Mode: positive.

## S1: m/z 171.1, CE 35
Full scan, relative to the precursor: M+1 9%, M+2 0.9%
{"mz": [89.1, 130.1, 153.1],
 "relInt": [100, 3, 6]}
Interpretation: Best ion formula, uncertain: C9H19N2O+. This scan alone may not settle the call. Elutes at 25.6 min.

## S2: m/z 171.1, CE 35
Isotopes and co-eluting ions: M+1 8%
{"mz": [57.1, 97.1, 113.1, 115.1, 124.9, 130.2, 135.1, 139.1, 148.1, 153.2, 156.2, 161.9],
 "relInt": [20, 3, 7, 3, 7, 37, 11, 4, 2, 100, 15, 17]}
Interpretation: Best ion formula, uncertain: C9H19N2O+. This scan alone may not settle the call. Elutes at 25.6 min.

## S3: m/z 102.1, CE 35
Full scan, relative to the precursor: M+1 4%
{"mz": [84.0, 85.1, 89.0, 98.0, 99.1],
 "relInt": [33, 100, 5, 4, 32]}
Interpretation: Best ion formula, uncertain: C5H12NO+. Elutes at 25.6 min.

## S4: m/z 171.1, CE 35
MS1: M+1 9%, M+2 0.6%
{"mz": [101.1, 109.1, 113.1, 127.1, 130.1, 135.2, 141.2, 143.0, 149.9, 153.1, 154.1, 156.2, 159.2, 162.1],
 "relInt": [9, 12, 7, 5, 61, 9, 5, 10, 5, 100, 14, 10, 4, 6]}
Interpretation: Best ion formula, uncertain: C9H19N2O+. This scan alone may not settle the call. Elutes at 25.6 min.

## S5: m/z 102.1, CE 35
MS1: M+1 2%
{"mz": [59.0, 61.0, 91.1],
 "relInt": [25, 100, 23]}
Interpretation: Best ion formula, uncertain: C5H12NO+. This scan alone may not settle the call. Elutes at 25.7 min.

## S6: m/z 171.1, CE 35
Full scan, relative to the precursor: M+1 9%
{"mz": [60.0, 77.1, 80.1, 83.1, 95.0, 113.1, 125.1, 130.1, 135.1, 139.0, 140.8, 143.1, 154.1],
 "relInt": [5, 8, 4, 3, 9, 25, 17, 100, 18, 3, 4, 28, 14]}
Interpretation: Best ion formula, uncertain: C9H19N2O+. This scan alone may not settle the call. Elutes at 25.7 min.

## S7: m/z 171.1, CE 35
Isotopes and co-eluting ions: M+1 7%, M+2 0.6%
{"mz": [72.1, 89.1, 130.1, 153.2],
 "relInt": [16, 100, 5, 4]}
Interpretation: Best ion formula, uncertain: C9H19N2O+. This scan alone may not settle the call. (p = 0.85). Elutes at 25.8 min.

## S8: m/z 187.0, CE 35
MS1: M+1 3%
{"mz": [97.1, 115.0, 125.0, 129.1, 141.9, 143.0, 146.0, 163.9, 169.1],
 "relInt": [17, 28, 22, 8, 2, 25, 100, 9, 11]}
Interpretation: Likely inorganic or metal-containing ion. This scan alone may not settle the call. (p = 0.78). Elutes at 25.8 min.

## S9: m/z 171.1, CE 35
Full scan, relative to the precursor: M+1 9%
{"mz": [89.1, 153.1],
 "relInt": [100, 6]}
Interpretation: Best ion formula, uncertain: C9H19N2O+. This scan alone may not settle the call. Elutes at 25.8 min.

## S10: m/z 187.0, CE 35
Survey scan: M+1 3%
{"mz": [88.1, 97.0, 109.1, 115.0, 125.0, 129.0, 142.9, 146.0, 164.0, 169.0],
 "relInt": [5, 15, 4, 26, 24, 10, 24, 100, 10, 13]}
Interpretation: Likely inorganic or metal-containing ion. This scan alone may not settle the call. (p = 0.78). Elutes at 25.8 min.

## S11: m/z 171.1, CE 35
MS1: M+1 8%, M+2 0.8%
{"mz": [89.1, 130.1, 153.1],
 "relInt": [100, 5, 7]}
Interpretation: Best ion formula, uncertain: C9H19N2O+. This scan alone may not settle the call. Elutes at 25.9 min.

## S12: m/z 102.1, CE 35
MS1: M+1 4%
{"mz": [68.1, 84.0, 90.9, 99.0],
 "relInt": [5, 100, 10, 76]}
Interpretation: Best ion formula, uncertain: C5H12NO+. This scan alone may not settle the call. Elutes at 25.9 min.

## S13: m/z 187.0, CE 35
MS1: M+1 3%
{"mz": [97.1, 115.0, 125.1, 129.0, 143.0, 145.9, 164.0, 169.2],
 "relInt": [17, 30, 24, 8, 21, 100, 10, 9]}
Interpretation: Likely inorganic or metal-containing ion. This scan alone may not settle the call. (p = 0.78). Elutes at 25.9 min.

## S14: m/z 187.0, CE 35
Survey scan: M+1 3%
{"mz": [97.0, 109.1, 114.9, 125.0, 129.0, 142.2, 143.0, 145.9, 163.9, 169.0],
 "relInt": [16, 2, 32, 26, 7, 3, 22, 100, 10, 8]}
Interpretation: Likely inorganic or metal-containing ion. This scan alone may not settle the call. (p = 0.78). Elutes at 25.9 min.

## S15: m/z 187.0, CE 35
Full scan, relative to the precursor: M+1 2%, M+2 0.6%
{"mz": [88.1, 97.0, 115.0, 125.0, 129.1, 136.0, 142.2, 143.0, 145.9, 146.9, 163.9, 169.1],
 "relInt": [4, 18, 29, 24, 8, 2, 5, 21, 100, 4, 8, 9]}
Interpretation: Likely inorganic or metal-containing ion. This scan alone may not settle the call. (p = 0.78). Elutes at 25.9 min.

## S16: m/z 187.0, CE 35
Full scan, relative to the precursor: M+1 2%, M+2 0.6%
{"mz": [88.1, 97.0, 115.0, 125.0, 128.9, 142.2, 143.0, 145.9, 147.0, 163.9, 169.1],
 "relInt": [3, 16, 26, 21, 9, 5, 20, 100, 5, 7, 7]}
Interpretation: Likely inorganic or metal-containing ion. This scan alone may not settle the call. (p = 0.78). Elutes at 26.0 min.

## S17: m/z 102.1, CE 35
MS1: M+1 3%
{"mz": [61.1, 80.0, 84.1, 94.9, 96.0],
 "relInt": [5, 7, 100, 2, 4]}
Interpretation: Best ion formula, uncertain: C5H12NO+. Elutes at 26.0 min.

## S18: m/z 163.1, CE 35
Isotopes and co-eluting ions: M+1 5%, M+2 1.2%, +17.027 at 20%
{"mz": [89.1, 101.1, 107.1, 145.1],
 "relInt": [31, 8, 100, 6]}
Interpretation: Ion formula C8H19O3+; adduct and structure open. This scan alone may not settle the call. Elutes at 26.0 min.

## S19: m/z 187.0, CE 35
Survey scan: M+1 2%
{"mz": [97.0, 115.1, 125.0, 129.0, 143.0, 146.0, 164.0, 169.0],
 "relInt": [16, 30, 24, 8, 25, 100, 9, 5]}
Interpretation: Likely inorganic or metal-containing ion. (p = 0.65). Elutes at 26.1 min.

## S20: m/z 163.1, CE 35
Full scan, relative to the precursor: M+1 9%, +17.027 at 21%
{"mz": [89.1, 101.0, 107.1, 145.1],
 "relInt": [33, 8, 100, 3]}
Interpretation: Ion formula C8H19O3+; adduct and structure open. This scan alone may not settle the call. Elutes at 26.1 min.

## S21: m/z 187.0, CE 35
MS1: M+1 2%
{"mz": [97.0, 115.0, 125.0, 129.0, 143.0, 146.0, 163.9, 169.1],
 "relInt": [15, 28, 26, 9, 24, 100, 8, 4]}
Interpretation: Likely inorganic or metal-containing ion. (p = 0.65). Elutes at 26.1 min.

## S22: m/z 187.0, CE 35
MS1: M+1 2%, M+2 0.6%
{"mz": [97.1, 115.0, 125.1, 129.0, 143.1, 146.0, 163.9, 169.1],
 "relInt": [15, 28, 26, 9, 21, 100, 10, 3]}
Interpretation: Likely inorganic or metal-containing ion. This scan alone may not settle the call. (p = 0.78). Elutes at 26.2 min.

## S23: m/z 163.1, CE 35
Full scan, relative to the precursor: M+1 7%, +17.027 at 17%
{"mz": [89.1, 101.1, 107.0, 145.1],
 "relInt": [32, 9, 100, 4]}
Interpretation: Best ion formula, uncertain: C8H19O3+. This scan alone may not settle the call. Elutes at 26.2 min.

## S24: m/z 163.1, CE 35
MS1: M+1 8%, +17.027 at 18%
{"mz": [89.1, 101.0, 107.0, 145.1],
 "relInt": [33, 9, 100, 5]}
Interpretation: Best ion formula, uncertain: C8H19O3+. Elutes at 26.2 min.

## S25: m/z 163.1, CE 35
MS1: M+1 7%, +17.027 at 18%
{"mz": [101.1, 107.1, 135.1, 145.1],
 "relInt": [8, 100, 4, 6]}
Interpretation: Best ion formula, uncertain: C8H19O3+. This scan alone may not settle the call. Elutes at 26.3 min.

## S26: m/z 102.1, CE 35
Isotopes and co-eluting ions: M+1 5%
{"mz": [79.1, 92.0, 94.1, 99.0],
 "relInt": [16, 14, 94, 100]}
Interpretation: Ion formula C5H12NO+; adduct and structure open. This scan alone may not settle the call. Elutes at 26.3 min.

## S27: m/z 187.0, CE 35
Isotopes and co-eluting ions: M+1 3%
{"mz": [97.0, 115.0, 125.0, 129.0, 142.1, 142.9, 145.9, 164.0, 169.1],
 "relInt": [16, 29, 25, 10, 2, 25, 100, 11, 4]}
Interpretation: Likely inorganic or metal-containing ion. This scan alone may not settle the call. (p = 0.78). Elutes at 26.3 min.

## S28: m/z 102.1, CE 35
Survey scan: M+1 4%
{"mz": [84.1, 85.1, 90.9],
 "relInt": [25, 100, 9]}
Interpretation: Ion formula C5H12NO+; adduct and structure open. This scan alone may not settle the call. Elutes at 26.4 min.

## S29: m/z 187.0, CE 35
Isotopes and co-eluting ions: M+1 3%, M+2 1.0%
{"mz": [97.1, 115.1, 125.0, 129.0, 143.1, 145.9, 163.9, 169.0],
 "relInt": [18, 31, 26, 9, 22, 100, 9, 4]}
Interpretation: Likely inorganic or metal-containing ion. This scan alone may not settle the call. (p = 0.78). Elutes at 26.4 min.

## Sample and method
Listed for the study as a whole: Physcomitrium patens, blank sample
Instrument: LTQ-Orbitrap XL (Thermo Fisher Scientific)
Sample: strain: Gransden; treatment: 18O treatment; tissue: gametophore; organism: Physcomitrium patens
Project: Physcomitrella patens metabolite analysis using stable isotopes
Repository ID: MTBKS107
